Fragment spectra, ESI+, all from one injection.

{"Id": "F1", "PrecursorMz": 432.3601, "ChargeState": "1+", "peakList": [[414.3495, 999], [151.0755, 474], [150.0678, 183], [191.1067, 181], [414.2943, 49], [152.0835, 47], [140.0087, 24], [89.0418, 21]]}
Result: Ranked ion formulas (unconfirmed): C26H46N3O2+ (score 0.51, explains 81%). If right, neutral C26H45N3O2, [M+H]+. Assuming C26H46N3O2+: peaks explained: 414.3495 C26H44N3O+, 191.1067 C12H15O2+, 151.0755 C9H11O2+. Elutes at 6.9 min.

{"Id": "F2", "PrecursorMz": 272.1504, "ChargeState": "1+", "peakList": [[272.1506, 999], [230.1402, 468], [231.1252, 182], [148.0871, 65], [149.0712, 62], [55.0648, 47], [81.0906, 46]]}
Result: Ion formula probably C14H18N5O+. This scan alone may not settle the call. Elutes at 7.3 min.
Assigned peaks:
  272.1506 = C14H18N5O+ precursor
  231.1252 = C12H15N4O+
  230.1402 = C12H16N5+
  149.0712 = C8H9N2O+
  148.0871 = C8H10N3+

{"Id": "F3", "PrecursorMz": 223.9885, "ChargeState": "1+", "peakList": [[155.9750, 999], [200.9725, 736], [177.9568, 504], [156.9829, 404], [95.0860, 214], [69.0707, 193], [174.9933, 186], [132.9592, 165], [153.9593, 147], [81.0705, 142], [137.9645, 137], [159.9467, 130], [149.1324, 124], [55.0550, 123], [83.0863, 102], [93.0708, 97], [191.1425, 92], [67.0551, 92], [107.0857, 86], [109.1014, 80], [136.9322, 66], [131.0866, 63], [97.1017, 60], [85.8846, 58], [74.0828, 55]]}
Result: Likely inorganic or metal-containing ion. Elutes at 6.9 min.

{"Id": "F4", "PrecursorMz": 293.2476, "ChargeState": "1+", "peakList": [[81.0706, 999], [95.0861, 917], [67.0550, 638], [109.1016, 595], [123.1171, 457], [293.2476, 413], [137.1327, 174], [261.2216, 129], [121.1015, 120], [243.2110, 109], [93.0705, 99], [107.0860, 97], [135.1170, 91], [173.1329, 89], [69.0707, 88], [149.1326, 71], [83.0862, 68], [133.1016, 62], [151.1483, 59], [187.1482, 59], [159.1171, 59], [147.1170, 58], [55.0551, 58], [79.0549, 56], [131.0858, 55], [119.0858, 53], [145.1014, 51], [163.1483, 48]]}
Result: A weak lead: FA 18:3 methyl ester, C19H32O2, [M+H]+. Elutes at 6.9 min.
Assigned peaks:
  293.2476 = C19H33O2+ precursor
  261.2216 = C18H29O+
  243.2110 = C18H27+
  163.1483 = C12H19+
  159.1171 = C12H15+
  151.1483 = C11H19+
  149.1326 = C11H17+
  147.1170 = C11H15+
  145.1014 = C11H13+
  137.1327 = C10H17+
  135.1170 = C10H15+
  133.1016 = C10H13+
  131.0858 = C10H11+
  123.1171 = C9H15+
  121.1015 = C9H13+
  119.0858 = C9H11+
  109.1016 = C8H13+
  107.0860 = C8H11+
  95.0861 = C7H11+
  93.0705 = C7H9+
  83.0862 = C6H11+
  81.0706 = C6H9+
  79.0549 = C6H7+
  69.0707 = C5H9+
  67.0550 = C5H7+
  55.0551 = C4H7+

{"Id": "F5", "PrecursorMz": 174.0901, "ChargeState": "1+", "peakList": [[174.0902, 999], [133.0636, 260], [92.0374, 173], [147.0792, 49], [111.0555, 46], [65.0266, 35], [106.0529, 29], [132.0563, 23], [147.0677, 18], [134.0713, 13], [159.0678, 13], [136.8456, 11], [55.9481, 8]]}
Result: Neutral losses: HCN to 147.0792. Low-mass fragments fit 134.0713 C7H8N3+, 132.0563 C7H6N3+. Elutes at 7.9 min.

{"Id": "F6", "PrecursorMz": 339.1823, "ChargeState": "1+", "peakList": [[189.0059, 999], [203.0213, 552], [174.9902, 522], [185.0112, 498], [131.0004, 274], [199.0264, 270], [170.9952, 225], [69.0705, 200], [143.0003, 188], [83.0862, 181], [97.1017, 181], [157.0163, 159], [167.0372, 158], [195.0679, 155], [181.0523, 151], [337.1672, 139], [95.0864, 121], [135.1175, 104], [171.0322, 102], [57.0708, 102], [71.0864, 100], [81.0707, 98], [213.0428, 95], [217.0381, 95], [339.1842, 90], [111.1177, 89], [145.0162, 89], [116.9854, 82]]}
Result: Low-mass fragments fit 135.1175 C10H15+, 111.1177 C8H15+, 97.1017 C7H13+, 95.0864 C7H11+, 83.0862 C6H11+, 81.0707 C6H9+, 69.0705 C5H9+. Elutes at 6.8 min.

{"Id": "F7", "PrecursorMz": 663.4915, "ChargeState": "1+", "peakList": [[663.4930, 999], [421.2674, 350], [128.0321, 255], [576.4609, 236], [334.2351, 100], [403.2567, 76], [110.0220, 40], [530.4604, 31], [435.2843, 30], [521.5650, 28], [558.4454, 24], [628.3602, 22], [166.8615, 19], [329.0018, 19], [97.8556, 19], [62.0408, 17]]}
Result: Tentatively Topostin D (D640), CCCCCCCCCCCCCC(CC(=O)NCC(=O)NC(CO)C(=O)O)OC(=O)CCCCCCCCCCCC(C)C or a related isomer (C36H68N2O7, [M+Na]+). Elutes at 7.8 min.
Assigned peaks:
  663.4930 = C36H68N2NaO7+ precursor
  576.4609 = C33H63NNaO5+
  530.4604 = C34H60NO3+
  435.2843 = C22H40N2NaO5+
  421.2674 = C21H38N2NaO5+
  403.2567 = C21H36N2NaO4+
  128.0321 = C3H7NNaO3+
  110.0220 = C3H5NNaO2+
Possible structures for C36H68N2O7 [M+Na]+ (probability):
  CC(C)CCCCCCCCCCCC(=O)OC(CCCCCCCCCCC(C)C)CC(=O)NCC(=O)NC(CO)C(=O)O (30%)
  Topostin D (D640), CCCCCCCCCCCCCC(CC(=O)NCC(=O)NC(CO)C(=O)O)OC(=O)CCCCCCCCCCCC(C)C (11%)
  NAGlySer 15:0/16:0, CCCCCCCCCCCCCCC(=O)OC(CCCCCCCC)CCCCCCC(=O)NCC(=O)NC(CO)C(=O)O (4%)
  CC(C)CCCCCCCCCCCC(CC(=O)NCC(=O)NC(CO)C(=O)O)OC(=O)CCCCCCCCCCC(C)C (in silico) (3%)
  not listed (52%)

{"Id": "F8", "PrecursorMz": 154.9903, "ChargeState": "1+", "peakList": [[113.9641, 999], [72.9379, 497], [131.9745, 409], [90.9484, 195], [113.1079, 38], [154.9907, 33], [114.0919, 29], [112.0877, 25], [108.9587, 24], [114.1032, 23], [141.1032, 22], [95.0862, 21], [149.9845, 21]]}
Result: Likely inorganic or metal-containing ion. Elutes at 7.2 min.

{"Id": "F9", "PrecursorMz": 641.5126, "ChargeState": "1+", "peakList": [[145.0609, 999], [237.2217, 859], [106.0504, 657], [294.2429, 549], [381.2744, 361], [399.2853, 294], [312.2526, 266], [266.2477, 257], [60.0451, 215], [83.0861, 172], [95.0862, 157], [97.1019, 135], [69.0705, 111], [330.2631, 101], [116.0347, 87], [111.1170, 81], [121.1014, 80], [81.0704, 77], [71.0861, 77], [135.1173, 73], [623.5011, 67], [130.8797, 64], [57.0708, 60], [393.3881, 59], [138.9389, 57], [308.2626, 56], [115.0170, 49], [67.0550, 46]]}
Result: C36H69N2O7+; most likely C36H68N2O7 as [M+H]+. No structure assigned. Elutes at 7.8 min.
Assigned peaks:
  623.5011 = C36H67N2O6+
  399.2853 = C21H39N2O5+
  294.2429 = C18H32NO2+
  237.2217 = C16H29O+
  145.0609 = C5H9N2O3+
  135.1173 = C10H15+
  121.1014 = C9H13+
  116.0347 = C4H6NO3+
  111.1170 = C8H15+
  106.0504 = C3H8NO3+
  97.1019 = C7H13+
  95.0862 = C7H11+
  83.0861 = C6H11+
  81.0704 = C6H9+
  71.0861 = C5H11+
  69.0705 = C5H9+
  67.0550 = C5H7+
  60.0451 = C2H6NO+
  57.0708 = C4H9+
Possible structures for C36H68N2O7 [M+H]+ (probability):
  CC(C)CCCCCCCCCCCC(=O)OC(CCCCCCCCCCC(C)C)CC(=O)NCC(=O)NC(CO)C(=O)O (10%)
  Topostin D (D640), CCCCCCCCCCCCCC(CC(=O)NCC(=O)NC(CO)C(=O)O)OC(=O)CCCCCCCCCCCC(C)C (8%)
  not listed (82%)

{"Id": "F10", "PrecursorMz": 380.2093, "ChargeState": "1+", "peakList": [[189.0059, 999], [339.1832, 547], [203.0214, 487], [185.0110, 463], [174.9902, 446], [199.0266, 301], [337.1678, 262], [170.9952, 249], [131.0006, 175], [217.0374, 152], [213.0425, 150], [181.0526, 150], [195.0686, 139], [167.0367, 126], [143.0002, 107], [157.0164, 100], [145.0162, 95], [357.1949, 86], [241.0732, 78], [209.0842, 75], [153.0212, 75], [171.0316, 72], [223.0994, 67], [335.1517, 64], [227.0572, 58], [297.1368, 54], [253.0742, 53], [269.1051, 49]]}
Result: Likely metal adduct ion. Elutes at 6.8 min.

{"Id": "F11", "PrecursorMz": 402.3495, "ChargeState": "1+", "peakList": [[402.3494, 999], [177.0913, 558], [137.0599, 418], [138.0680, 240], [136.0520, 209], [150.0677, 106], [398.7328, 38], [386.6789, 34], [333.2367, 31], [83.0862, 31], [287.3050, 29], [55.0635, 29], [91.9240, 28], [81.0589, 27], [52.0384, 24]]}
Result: Low-mass fragments fit 83.0862 C6H11+. Ranked ion formulas (unconfirmed): C23H49NO2P+ (score 0.15, explains 67%). Elutes at 7.8 min.

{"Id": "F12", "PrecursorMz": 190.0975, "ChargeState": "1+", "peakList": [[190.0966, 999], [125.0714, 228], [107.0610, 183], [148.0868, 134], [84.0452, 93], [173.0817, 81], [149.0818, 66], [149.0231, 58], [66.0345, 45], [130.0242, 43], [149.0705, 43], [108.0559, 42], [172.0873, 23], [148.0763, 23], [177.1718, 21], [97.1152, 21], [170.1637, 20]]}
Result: Neutral losses: H2O to 172.0873, C2H2O to 148.0868. Low-mass fragments fit 172.0873 C10H10N3+, 125.0714 C6H9N2O+, 108.0559 C5H6N3+, 107.0610 C6H7N2+, 84.0452 C4H6NO+, 66.0345 C4H4N+. Possible markers: 84.0452 (glutamate or glutamine fragment). Elutes at 7.2 min.

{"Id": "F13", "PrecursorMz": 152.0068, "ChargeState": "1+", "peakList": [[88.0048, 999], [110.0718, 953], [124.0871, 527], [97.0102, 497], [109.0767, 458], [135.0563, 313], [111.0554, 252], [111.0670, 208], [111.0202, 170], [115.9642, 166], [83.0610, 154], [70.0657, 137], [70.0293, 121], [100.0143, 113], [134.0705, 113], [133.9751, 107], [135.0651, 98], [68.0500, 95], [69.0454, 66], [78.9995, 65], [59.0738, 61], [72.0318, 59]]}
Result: Ion formula probably C3H3N3NaO3+. This ion alone may not settle the call. Much of the strong signal is not assigned to this ion. Elutes at 7.1 min.

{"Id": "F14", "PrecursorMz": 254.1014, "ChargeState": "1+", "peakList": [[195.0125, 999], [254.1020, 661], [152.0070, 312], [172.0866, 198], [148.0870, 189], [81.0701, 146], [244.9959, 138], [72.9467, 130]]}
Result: Low-mass fragments fit 148.0870 C8H10N3+, 81.0701 C6H9+. Elutes at 7.2 min.

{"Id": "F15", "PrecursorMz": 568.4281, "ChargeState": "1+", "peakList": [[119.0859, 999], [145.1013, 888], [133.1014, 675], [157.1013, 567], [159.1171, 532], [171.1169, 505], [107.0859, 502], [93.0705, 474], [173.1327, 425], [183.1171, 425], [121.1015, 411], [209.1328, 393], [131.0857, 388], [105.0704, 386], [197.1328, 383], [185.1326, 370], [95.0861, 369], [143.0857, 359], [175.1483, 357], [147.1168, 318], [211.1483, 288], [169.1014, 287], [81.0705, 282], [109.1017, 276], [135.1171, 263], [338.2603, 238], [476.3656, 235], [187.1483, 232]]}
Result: Low-mass fragments fit 173.1327 C13H17+, 171.1169 C13H15+, 169.1014 C13H13+, 159.1171 C12H15+, 157.1013 C12H13+, 147.1168 C11H15+, 145.1013 C11H13+, 143.0857 C11H11+, 135.1171 C10H15+, 133.1014 C10H13+, 131.0857 C10H11+, 121.1015 C9H13+, 119.0859 C9H11+, 109.1017 C8H13+, 107.0859 C8H11+, 105.0704 C8H9+, 95.0861 C7H11+, 93.0705 C7H9+, 81.0705 C6H9+. Ranked ion formulas (unconfirmed): C36H59NO2P+ (score 0.22, explains 100%). Elutes at 7.3 min.

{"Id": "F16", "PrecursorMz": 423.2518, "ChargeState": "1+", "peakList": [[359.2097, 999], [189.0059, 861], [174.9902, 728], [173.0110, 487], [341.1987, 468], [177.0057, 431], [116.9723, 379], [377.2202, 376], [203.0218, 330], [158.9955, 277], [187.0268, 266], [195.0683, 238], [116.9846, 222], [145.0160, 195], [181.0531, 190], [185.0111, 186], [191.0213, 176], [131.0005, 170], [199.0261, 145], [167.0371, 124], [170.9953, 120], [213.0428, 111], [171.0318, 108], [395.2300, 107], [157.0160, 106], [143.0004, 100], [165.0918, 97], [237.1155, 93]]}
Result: Low-mass fragments fit 165.0918 C10H13O2+. Elutes at 7.2 min.

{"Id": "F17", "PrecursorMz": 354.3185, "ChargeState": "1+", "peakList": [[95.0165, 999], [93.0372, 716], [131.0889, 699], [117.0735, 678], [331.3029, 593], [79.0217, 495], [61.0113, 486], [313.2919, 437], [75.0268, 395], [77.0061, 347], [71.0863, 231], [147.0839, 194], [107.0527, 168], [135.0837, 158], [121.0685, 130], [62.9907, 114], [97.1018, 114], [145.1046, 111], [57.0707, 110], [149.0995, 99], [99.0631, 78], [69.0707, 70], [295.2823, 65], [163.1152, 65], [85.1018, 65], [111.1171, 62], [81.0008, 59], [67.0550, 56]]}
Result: Low-mass fragments fit 111.1171 C8H15+, 97.1018 C7H13+, 85.1018 C6H13+, 71.0863 C5H11+, 69.0707 C5H9+, 67.0550 C5H7+. Elutes at 6.8 min.

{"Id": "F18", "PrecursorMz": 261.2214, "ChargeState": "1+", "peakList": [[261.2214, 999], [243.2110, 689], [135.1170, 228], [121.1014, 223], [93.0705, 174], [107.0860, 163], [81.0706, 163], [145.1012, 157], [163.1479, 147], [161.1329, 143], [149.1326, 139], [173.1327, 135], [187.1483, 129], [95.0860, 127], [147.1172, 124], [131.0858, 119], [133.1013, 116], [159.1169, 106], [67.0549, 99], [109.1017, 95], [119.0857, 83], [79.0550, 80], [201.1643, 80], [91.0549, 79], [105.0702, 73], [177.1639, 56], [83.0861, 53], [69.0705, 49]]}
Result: A weak lead: FA 18:3, C18H30O2, [M+H-H2O]+. Elutes at 6.9 min.
Assigned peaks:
  261.2214 = C18H29O+ precursor
  243.2110 = C18H27+
  201.1643 = C15H21+
  187.1483 = C14H19+
  177.1639 = C13H21+
  173.1327 = C13H17+
  163.1479 = C12H19+
  161.1329 = C12H17+
  159.1169 = C12H15+
  149.1326 = C11H17+
  147.1172 = C11H15+
  145.1012 = C11H13+
  135.1170 = C10H15+
  133.1013 = C10H13+
  131.0858 = C10H11+
  121.1014 = C9H13+
  119.0857 = C9H11+
  109.1017 = C8H13+
  107.0860 = C8H11+
  105.0702 = C8H9+
  95.0860 = C7H11+
  93.0705 = C7H9+
  91.0549 = C7H7+
  83.0861 = C6H11+
  81.0706 = C6H9+
  79.0550 = C6H7+
  69.0705 = C5H9+
  67.0549 = C5H7+

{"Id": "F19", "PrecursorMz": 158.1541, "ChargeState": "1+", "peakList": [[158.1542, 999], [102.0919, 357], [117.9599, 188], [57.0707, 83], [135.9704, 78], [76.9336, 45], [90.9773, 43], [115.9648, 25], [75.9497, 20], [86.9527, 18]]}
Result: C9H20NO+; most likely C9H19NO as [M+H]+. No structure assigned. Elutes at 7.3 min.
Assigned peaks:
  158.1542 = C9H20NO+ precursor
  102.0919 = C5H12NO+
  57.0707 = C4H9+

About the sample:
Organism or sample type: Homo sapiens
Mass spectrometer: Q Exactive
Study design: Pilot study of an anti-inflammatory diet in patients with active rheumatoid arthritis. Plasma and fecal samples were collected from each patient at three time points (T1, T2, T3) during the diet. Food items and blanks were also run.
Clinical group: rheumatoid arthritis
Method: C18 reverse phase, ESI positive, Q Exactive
Time: visit T1
Material: feces
Treatment: anti-inflammatory diet
Extract: methanol-water (1:1)
Dataset: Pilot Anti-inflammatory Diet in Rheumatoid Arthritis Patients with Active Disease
